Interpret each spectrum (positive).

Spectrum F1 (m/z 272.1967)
72.081:8[C4H10N+] 86.061:100[C4H8NO+] 86.097:8[C5H12N+] 114.092:29[C6H12NO+] 227.139:17[C11H19N2O3+ (loss of C2H7N)]
Annotation: Ion formula probably C13H26N3O3+. This ion alone may not settle the call. Retention 2.0 min.

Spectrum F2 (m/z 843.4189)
191.115:1[C9H16N2NaO+] 195.074:2 211.104:1 263.064:1 304.198:7[C12H26N5O4+] 308.158:4[C13H23N3NaO4+] 360.119:1 361.219:3 382.995:2 383.035:1 407.225:15 431.190:1 471.856:1 504.277:20 544.272:1 603.345:14 647.290:1 744.349:11 843.418:100[C38H60N8NaO12+ precursor]
Annotation: Ion formula probably C38H60N8NaO12+. Retention 2.0 min.
Structure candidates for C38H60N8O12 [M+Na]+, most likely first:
- CC(C)CC(NC(=O)C(NC(=O)C1CCCN1C(=O)C(CCC(=O)O)NC(=O)C1CCC(=O)N1)C(C)C)C(=O)NCC(=O)N1CCCC1C(=O)NC(C(=O)O)C(C)C (in silico) (10%)
- not listed (90%)

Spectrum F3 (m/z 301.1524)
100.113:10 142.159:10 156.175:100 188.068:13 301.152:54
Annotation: Ion formula probably C15H22N2NaO3+. Retention 1.9 min.

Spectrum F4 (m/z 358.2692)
72.081:10[C4H10N+] 86.097:100[C5H12N+] 89.060:8 199.180:38[C11H23N2O+] 227.175:30[C12H23N2O2+] 245.185:5[C12H25N2O3+] 341.207:6 358.269:4[C18H36N3O4+ precursor]
Annotation: C18H36N3O4+; most likely C18H35N3O4 as [M+H]+. No structure assigned. Retention 1.9 min.
Structure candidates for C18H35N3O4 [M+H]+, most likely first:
- Leu-leu-leu, CC(C)CC(N)C(=O)NC(CC(C)C)C(=O)NC(CC(C)C)C(=O)O (15%)
- Ile-Ile-Ile, CCC(C)C(N)C(=O)NC(C(=O)NC(C(=O)O)C(C)CC)C(C)CC (4%)
- not listed (81%)

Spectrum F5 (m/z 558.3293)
70.066:78[C4H8N+] 72.082:10[C4H10N+] 86.097:10[C5H12N+] 98.061:5[C5H8NO+] 126.055:6[C6H8NO2+] 171.149:4[C9H19N2O+] 263.139:52[C14H19N2O3+] 360.191:100[C19H26N3O4+] 558.330:4[C29H44N5O6+ precursor]
Annotation: Likely CC(C)C(N)C(=O)NC(C(=O)N1CCCC1C(=O)N1CCCC1C(=O)NC(Cc1ccccc1)C(=O)O)C(C)C or a close isomer (C29H43N5O6, [M+H]+). Class: Polypeptides. Retention 1.9 min.
Structure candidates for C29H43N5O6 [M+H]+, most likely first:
- CC(C)C(N)C(=O)NC(C(=O)N1CCCC1C(=O)N1CCCC1C(=O)NC(Cc1ccccc1)C(=O)O)C(C)C (77%)
- not listed (23%)

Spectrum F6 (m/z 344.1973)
70.066:6[C4H8N+] 72.082:7[C4H10N+] 85.040:5[C3H5N2O+] 86.097:32[C5H12N+] 113.108:5[C6H13N2+] 141.102:15[C7H13N2O+] 144.080:6[C10H10N+] 158.096:100[C11H12N+] 168.081:12[C12H10N+] 170.096:11[C12H12N+] 184.076:6[C12H10NO+] 185.108:10[C12H13N2+] 185.165:5[C10H21N2O+] 187.123:4[C12H15N2+] 196.076:7[C13H10NO+] 199.180:7 227.175:7 327.170:9[C19H23N2O3+ (loss of NH3)] 344.196:29[C19H26N3O3+ precursor]
Annotation: Ion formula probably C19H26N3O3+. This scan alone may not settle the call. Retention 1.9 min.

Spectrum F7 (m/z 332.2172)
60.045:12[C2H6NO+] 86.097:63[C5H12N+] 87.056:10[C3H7N2O+] 128.107:11[C7H14NO+] 132.102:5[C6H14NO2+] 173.128:100[C8H17N2O2+] 201.123:44[C9H17N2O3+] 332.218:7[C15H30N3O5+ precursor]
Annotation: Tentatively Ser-Ile-Leu, CCC(C)C(NC(=O)C(N)CO)C(=O)NC(CC(C)C)C(=O)O or a related isomer (C15H29N3O5, [M+H]+). Class: Carboxylic acids and derivatives. Retention 1.9 min.
Structure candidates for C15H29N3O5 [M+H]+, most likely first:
- Ser-Ile-Ile, CCC(C)C(NC(=O)C(NC(=O)C(N)CO)C(C)CC)C(=O)O (16%)
- Ser-Ile-Leu, CCC(C)C(NC(=O)C(N)CO)C(=O)NC(CC(C)C)C(=O)O (10%)
- Ser-Leu-Leu, CC(C)CC(NC(=O)C(CC(C)C)NC(=O)C(N)CO)C(=O)O (4%)
- Ser-Leu-Ile, CCC(C)C(NC(=O)C(CC(C)C)NC(=O)C(N)CO)C(=O)O (4%)
- not listed (66%)

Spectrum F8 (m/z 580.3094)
70.066:2[C4H8N+] 138.052:8[C5H9NNaO2+] 235.105:3[C10H16N2NaO3+] 239.136:5 336.188:13 382.173:2 387.236:2[C19H32N4NaO3+] 433.241:35[C20H34N4NaO5+] 580.309:100[C29H43N5NaO6+ precursor]
Annotation: Likely CC(C)C(N)C(=O)NC(C(=O)N1CCCC1C(=O)N1CCCC1C(=O)NC(Cc1ccccc1)C(=O)O)C(C)C or a close isomer (C29H43N5O6, [M+Na]+). Class: Polypeptides. Retention 1.9 min.
Structure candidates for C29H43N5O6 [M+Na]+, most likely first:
- CC(C)C(N)C(=O)NC(C(=O)N1CCCC1C(=O)N1CCCC1C(=O)NC(Cc1ccccc1)C(=O)O)C(C)C (78%)
- not listed (22%)

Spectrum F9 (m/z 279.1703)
86.097:100[C5H12N+] 120.081:45[C8H10N+] 166.086:13[C9H12NO2+] 231.113:23[C13H15N2O2+ (loss of C2H8O)] 279.170:11[C15H23N2O3+ precursor]
Annotation: Tentatively H-Leu-Phe-OH, CC(C)CC(N)C(=O)NC(Cc1ccccc1)C(=O)O or a related isomer (C15H22N2O3, [M+H]+). Class: Carboxylic acids and derivatives. Retention 1.9 min.
Structure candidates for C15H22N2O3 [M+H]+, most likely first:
- H-Leu-Phe-OH, CC(C)CC(N)C(=O)NC(Cc1ccccc1)C(=O)O (24%)
- not listed (76%)

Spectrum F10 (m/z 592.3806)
70.066:19[C4H8N+] 86.097:8[C5H12N+] 110.071:42[C5H8N3+] 166.061:33[C7H8N3O2+] 178.133:17[C10H16N3+] 190.133:4[C11H16N3+] 223.155:22 229.154:21[C11H21N2O3+] 234.123:33[C12H16N3O2+] 251.149:100 342.237:9 346.223:7 364.233:71[C18H30N5O3+] 592.380:52[C29H50N7O6+ precursor]
Annotation: Tentatively CCC(C)C(NC(=O)C1CCCN1C(=O)C(Cc1cnc[nH]1)NC(=O)C(CC(C)C)NC(=O)C(N)CC(C)C)C(=O)O or a related isomer (C29H49N7O6, [M+H]+). Class: Polypeptides. Retention 1.9 min.

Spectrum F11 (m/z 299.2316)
84.081:15[C5H10N+] 126.091:7[C7H12NO+] 138.054:5[C7H8NO2+] 140.143:100[C9H18N+] 154.085:21[C8H12NO2+] 164.070:6[C9H10NO2+] 182.080:11 253.153:6 299.231:55[C16H31N2O3+ precursor]
Annotation: C16H31N2O3+; most likely C16H30N2O3 as [M+H]+. No structure assigned. Class: Carboxylic acids and derivatives. This scan alone may not settle the call. Retention 2.0 min.

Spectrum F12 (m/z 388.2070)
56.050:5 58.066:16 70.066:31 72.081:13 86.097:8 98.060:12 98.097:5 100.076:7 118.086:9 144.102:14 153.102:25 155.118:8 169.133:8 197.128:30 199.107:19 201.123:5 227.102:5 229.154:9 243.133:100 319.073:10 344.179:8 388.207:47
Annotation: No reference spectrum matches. Candidate ion formulas, none certain: C17H30N3O7+ (score 0.82, explains 87%). If right, neutral C17H29N3O7, [M+H]+. Assuming C17H30N3O7+: fragment formulas: 243.133 C11H19N2O4+, 229.154 C11H21N2O3+, 227.102 C10H15N2O4+, 201.123 C9H17N2O3+, 199.107 C9H15N2O3+, 197.128 C10H17N2O2+, 169.133 C9H17N2O+, 155.118 C8H15N2O+, 153.102 C8H13N2O+, 144.102 C7H14NO2+, 118.086 C5H12NO2+, 100.076 C5H10NO+, 98.097 C6H12N+, 98.060 C5H8NO+, 86.097 C5H12N+, 72.081 C4H10N+, 70.066 C4H8N+, 58.066 C3H8N+, 56.050 C3H6N+. Retention 2.0 min.

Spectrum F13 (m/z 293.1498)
72.082:100[C4H10N+] 118.086:39[C5H12NO2+] 120.081:67[C8H10N+] 148.076:12[C9H10NO+] 166.086:10[C9H12NO2+] 265.154:5[C14H21N2O3+ (loss of CO)]
Annotation: C15H21N2O4+; most likely C15H20N2O4 as [M+H]+. No structure assigned. Class: Carboxylic acids and derivatives. Retention 1.9 min.
Structure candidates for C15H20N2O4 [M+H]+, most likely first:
- CC(C)C(NC=O)C(=O)NC(Cc1ccccc1)C(=O)O (in silico) (13%)
- CC(C)C(NC=O)C(=O)OC(=O)C(N)Cc1ccccc1 (in silico) (3%)
- not listed (84%)

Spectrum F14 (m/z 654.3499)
70.066:73[C4H8N+] 72.081:11[C4H10N+] 136.075:68[C8H10NO+] 229.154:100[C11H21N2O3+] 299.138:29[C17H19N2O3+] 327.133:13[C18H19N2O4+] 328.222:7[C16H30N3O4+] 426.201:6[C23H28N3O5+] 654.349:5[C34H48N5O8+ precursor]
Annotation: Tentatively CC(C)CC(NC(=O)C1CCCN1C(=O)C(NC(=O)C(Cc1ccc(O)cc1)NC(=O)C(N)Cc1ccc(O)cc1)C(C)C)C(=O)O or a related isomer (C34H47N5O8, [M+H]+). Class: Carboxylic acids and derivatives. Retention 2.0 min.
Structure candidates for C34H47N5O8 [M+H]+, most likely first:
- CC(C)CC(NC(=O)C1CCCN1C(=O)C(NC(=O)C(Cc1ccc(O)cc1)NC(=O)C(N)Cc1ccc(O)cc1)C(C)C)C(=O)O (22%)
- CCC(C)C(NC(=O)C1CCCN1C(=O)C(NC(=O)C(Cc1ccc(O)cc1)NC(=O)C(N)Cc1ccc(O)cc1)C(C)C)C(=O)O (in silico) (9%)
- not listed (69%)

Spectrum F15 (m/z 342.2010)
70.066:91[C4H8N+] 72.081:76[C4H10N+] 84.045:19[C4H6NO+] 86.097:100[C5H12N+] 116.070:9[C5H10NO2+] 118.086:50[C5H12NO2+] 129.065:14[C5H9N2O2+] 132.101:30[C6H14NO2+] 149.070:10 183.112:29[C9H15N2O2+] 183.148:45 197.127:30 211.142:20 225.121:7 229.153:10 296.174:10[C15H24N2O4+•]
Annotation: C16H28N3O5+; most likely C16H27N3O5 as [M+H]+. No structure assigned. Retention 2.0 min.

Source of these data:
Instrument: Q Exactive Focus
Preparation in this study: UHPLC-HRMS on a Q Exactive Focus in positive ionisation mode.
Sample: run type: medium control; method: UHPLC-HRMS Q Exactive Focus positive mode
Title: PA M1 PA14 dataset workshop material
Accession: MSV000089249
